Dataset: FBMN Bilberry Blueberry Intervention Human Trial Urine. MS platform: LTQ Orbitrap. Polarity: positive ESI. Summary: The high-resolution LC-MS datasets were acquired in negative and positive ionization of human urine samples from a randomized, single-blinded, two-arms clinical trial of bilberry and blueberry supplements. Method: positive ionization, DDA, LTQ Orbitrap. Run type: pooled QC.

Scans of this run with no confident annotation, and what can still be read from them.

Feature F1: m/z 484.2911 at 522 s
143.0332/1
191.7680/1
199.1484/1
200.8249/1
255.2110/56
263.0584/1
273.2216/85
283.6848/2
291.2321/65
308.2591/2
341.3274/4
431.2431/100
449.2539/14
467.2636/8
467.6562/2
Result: Tentatively Androsterone glucuronide, CC12CCC3C(CCC4CC(OC5OC(C(=O)O)C(O)C(O)C5O)CCC43C)C1CCC2=O or a related isomer (C25H38O8, [M+NH4]+). Estimated probability 0.56.
Candidates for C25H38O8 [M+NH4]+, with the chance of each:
  Androsterone glucuronide, CC12CCC3C(CCC4CC(OC5OC(C(=O)O)C(O)C(O)C5O)CCC43C)C1CCC2=O, p=0.56
  5alpha-dihydrotestosterone 17-O-(beta-glucuronate), CC12CCC(=O)CC1CCC1C2CCC2(C)C(OC3OC(C(=O)O)C(O)C(O)C3O)CCC12, p=0.13
  CC12CCC3C(CCC4CC(OC(=O)C5OC(O)C(O)C(O)C5O)CCC43C)C1CCC2=O, p=0.07
  something else, p=0.24
Peaks:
  255.2110 C19H27+
  273.2216 C19H29O+
  291.2321 C19H31O2+
  431.2431 C25H35O6+
  449.2539 C25H37O7+
  467.2636 C25H39O8+

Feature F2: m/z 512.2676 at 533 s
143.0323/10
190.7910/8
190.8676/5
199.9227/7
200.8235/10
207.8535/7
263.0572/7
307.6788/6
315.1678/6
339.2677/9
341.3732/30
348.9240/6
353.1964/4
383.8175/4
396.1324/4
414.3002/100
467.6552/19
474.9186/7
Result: Ion formula probably C26H42NO7S+. Estimated probability 0.69.
Peaks:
  263.0572 C10H15O6S+
  339.2677 C24H35O+
  353.1964 C19H29O6+
  414.3002 C26H40NO3+

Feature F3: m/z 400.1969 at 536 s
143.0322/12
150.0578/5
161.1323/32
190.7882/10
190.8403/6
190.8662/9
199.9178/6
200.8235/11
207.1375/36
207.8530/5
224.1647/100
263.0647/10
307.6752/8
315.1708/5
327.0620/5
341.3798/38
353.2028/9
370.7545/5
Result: Ion formula probably C19H30NO8+. This scan alone may not settle the call. Estimated probability 0.89.
Peaks:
  161.1323 C12H17+
  207.1375 C13H19O2+
  224.1647 C13H22NO2+

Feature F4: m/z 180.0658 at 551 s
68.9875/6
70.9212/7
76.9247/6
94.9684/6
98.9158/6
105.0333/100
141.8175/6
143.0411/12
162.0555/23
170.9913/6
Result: Likely formula C9H9NO3 ([M+H]+, ion C9H10NO3+). This scan alone may not settle the call. Estimated probability 0.82.
Candidates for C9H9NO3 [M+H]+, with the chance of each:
  Hippuric acid, O=C(O)CNC(=O)c1ccccc1, p=0.26
  something else, p=0.74
Peaks:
  105.0333 C7H5O+
  162.0555 C9H8NO2+

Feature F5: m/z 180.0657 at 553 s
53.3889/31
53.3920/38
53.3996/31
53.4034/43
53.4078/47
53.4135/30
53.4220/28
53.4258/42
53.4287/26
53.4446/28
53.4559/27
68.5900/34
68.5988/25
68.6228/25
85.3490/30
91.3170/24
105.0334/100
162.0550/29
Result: Likely formula C9H9NO3 ([M+H]+, ion C9H10NO3+). Much of the strong signal is not assigned to this ion.

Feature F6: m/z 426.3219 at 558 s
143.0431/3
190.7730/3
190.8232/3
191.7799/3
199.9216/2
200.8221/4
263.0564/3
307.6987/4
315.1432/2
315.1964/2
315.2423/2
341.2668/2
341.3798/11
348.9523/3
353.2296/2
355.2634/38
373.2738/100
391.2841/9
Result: Tentatively cholic acid, CC(CCC(=O)O)C1CCC2C3C(O)CC4CC(O)CCC4(C)C3CC(O)C12C or a related isomer (C24H40O5, [M+NH4]+). Estimated probability 0.52.
Candidates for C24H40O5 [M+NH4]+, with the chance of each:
  Muricholic acid, CC(CCC(=O)O)C1CCC2C3C(O)C(O)C4CC(O)CCC4(C)C3CCC12C, p=0.24
  cholic acid, CC(CCC(=O)O)C1CCC2C3C(O)CC4CC(O)CCC4(C)C3CC(O)C12C, p=0.07
  1,3,12-Trihydroxycholan-24-oic acid, CC(CCC(=O)O)C1CCC2C3CCC4CC(O)CC(O)C4(C)C3CC(O)C12C, p=0.06
  something else, p=0.63
Peaks:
  355.2634 C24H35O2+
  373.2738 C24H37O3+
  391.2841 C24H39O4+

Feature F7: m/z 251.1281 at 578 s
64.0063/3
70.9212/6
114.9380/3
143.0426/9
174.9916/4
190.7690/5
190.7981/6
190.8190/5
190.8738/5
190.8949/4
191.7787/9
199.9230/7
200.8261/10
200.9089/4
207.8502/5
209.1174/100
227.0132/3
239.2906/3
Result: Ion formula probably C14H19O4+. This scan alone may not settle the call. Estimated probability 0.87.
Peaks:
  209.1174 C12H17O3+

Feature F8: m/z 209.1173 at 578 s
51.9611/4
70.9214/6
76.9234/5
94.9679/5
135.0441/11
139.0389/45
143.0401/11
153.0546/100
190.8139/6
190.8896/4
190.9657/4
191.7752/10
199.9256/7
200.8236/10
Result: Ion formula C12H17O3+; adduct and structure open. This scan alone may not settle the call. Estimated probability 0.98.
Peaks:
  135.0441 C8H7O2+
  139.0389 C7H7O3+
  153.0546 C8H9O3+

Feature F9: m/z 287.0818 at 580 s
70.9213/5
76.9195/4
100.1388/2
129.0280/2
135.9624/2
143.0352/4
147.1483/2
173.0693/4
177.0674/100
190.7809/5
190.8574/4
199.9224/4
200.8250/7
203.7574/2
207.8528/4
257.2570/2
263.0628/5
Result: Ion formula probably C9H21O6P2+. This scan alone may not settle the call. Estimated probability 0.60.
Candidates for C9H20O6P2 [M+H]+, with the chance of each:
  CCC1(COP(C)(=O)OC)COP(C)(=O)OC1, p=0.20
  something else, p=0.80
Peaks:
  177.0674 C7H14O3P+

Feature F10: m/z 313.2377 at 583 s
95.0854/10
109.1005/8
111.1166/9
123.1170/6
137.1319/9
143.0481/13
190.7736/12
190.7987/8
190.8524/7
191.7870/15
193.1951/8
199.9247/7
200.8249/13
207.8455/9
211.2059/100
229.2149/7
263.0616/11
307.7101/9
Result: Ion formula probably C18H33O4+. Estimated probability 0.66.
Peaks:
  95.0854 C7H11+
  109.1005 C8H13+
  111.1166 C8H15+
  123.1170 C9H15+
  137.1319 C10H17+
  193.1951 C14H25+
  211.2059 C14H27O+
  229.2149 C14H29O2+

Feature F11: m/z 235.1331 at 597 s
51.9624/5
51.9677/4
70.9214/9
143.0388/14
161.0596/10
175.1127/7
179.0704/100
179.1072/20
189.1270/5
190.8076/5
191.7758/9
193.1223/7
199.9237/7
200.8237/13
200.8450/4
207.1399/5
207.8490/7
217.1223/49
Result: Ion formula C14H19O3+; adduct and structure open. This scan alone may not settle the call. Estimated probability 0.96.
Candidates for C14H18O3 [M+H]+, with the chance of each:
  Dihydroencecalin, COc1cc2c(cc1C(C)=O)CCC(C)(C)O2, p=0.07
  CC1(C)CCc2cc3c(cc2O1)OCCC3O, p=0.04
  CC(C)=CC1C=C(C)C(C)C2C(=O)OC(=O)C12, p=0.03
  something else, p=0.86
Peaks:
  161.0596 C10H9O2+
  179.0704 C10H11O3+
  179.1072 C11H15O2+
  189.1270 C13H17O+
  193.1223 C12H17O2+
  217.1223 C14H17O2+

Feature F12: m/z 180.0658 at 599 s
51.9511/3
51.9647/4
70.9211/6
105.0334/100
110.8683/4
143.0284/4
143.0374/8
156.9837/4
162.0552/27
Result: [M+H]+ of C9H9NO3; best candidate, uncertain: Hippuric acid, O=C(O)CNC(=O)c1ccccc1. This scan alone may not settle the call. Estimated probability 0.70.
Candidates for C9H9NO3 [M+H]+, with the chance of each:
  Hippuric acid, O=C(O)CNC(=O)c1ccccc1, p=0.70
  something else, p=0.30
Peaks:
  105.0334 C7H5O+
  162.0552 C9H8NO2+

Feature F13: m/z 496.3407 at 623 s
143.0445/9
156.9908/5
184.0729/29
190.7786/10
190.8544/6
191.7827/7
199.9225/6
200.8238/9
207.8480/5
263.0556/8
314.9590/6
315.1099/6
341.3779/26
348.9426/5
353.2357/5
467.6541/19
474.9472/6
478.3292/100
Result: Ion formula probably C24H51NO7P+. Estimated probability 0.66.
Peaks:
  184.0729 C5H15NO4P+
  341.3779 C23H49O+
  478.3292 C24H49NO6P+

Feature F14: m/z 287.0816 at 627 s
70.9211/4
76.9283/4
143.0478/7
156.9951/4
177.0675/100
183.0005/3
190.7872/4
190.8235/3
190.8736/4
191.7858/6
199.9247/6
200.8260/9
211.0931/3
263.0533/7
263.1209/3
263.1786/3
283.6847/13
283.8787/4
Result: Ion formula probably C9H21O6P2+. This scan alone may not settle the call. Estimated probability 0.73.
Candidates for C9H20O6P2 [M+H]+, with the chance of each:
  CCC1(COP(C)(=O)OC)COP(C)(=O)OC1, p=0.24
  something else, p=0.76
Peaks:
  177.0675 C7H14O3P+

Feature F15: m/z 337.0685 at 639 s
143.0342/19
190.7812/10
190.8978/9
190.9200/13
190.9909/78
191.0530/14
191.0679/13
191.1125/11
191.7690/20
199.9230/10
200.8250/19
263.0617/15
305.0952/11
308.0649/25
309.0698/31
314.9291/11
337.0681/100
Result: Ion formula probably C17H14NaO6+. This scan alone may not settle the call.

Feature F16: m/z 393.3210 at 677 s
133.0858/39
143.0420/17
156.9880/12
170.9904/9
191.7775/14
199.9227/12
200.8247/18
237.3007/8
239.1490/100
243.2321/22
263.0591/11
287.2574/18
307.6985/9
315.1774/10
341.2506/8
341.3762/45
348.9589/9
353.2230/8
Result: Likely formula C21H44O6 ([M+H]+, ion C21H45O6+). Estimated probability 0.78.
Candidates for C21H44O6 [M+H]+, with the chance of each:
  2-[2-[2-[2-(2-undecoxyethoxy)ethoxy]ethoxy]ethoxy]ethanol, CCCCCCCCCCCOCCOCCOCCOCCOCCO, p=0.20
  CCCC(CCCCC(C)C)OCCOCCOCCOCCOCCO, p=0.06
  CCCCCCCC(C)CCOCCOCCOCCOCCOCCO, p=0.05
  CCCCCCCCCC(C)OCCOCCOCCOCCOCCO, p=0.04
  CCCCCCCCC(CC)OCCOCCOCCOCCOCCO, p=0.04
  something else, p=0.61
Peaks:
  239.1490 C10H23O6+
  243.2321 C15H31O2+
  287.2574 C17H35O3+

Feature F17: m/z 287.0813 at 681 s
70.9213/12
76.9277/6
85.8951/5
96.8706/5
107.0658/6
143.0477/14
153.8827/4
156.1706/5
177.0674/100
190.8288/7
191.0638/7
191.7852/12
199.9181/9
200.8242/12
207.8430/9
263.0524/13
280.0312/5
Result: [M+H]+ of C9H20O6P2; best candidate, uncertain: CCC1(COP(C)(=O)OC)COP(C)(=O)OC1. This scan alone may not settle the call. Estimated probability 0.66.
Candidates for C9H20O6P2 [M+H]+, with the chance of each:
  CCC1(COP(C)(=O)OC)COP(C)(=O)OC1, p=0.66
  something else, p=0.34
Peaks:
  177.0674 C7H14O3P+

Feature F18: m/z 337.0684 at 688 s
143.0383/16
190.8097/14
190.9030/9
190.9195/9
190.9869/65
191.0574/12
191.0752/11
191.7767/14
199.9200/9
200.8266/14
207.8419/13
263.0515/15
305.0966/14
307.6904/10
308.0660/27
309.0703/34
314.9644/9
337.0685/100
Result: Ion formula probably C23H13OS+. This scan alone may not settle the call.
